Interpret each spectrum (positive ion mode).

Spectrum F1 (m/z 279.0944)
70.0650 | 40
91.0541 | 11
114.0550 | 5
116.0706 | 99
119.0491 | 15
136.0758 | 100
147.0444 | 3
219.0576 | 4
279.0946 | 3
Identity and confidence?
By mass alone: 136.0758 C8H10NO+, 116.0706 C5H10NO2+, 91.0541 C7H7+, 70.0650 C4H8N+. RT 2.0 min.

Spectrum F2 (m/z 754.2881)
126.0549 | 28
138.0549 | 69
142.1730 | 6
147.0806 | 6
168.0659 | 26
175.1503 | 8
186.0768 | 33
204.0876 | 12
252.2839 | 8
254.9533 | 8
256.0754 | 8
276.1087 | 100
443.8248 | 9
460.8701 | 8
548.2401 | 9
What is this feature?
Tentatively CC(=O)NC1C(OC2C(CO)OC(O)C(NC(C)=O)C2OC(C)C(=O)O)OC(CO)C(OC2OC(CO)C(O)C(OC(C)C(=O)O)C2NC(C)=O)C1O or a related isomer (C30H49N3O20, [M+H-H2O]+). (p = 0.52). RT 2.1 min.
Peak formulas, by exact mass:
  126.0549: C6H8NO2+
  138.0549: C7H8NO2+
  147.0806: C10H11O+
  168.0659: C8H10NO3+
  186.0768: C8H12NO4+
  256.0754: C18H10NO+
  276.1087: C11H18NO7+
Structure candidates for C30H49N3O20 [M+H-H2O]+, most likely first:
  CC(=O)NC1C(OC2C(CO)OC(O)C(NC(C)=O)C2OC(C)C(=O)O)OC(CO)C(OC2OC(CO)C(O)C(OC(C)C(=O)O)C2NC(C)=O)C1O: 0.13
  not listed: 0.87

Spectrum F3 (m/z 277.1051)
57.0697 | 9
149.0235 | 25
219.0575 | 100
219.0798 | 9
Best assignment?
Tentative composition C13H18NaO5+. Some main peaks are unassigned, so the spectrum may be mixed. RT 1.9 min.

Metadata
Species: Burkholderia
Mass spectrometer: Orbitrap ID-X
Sample: extract: methanol pellet extraction; method: Orbitrap ID-X LC-MS/MS
Dataset: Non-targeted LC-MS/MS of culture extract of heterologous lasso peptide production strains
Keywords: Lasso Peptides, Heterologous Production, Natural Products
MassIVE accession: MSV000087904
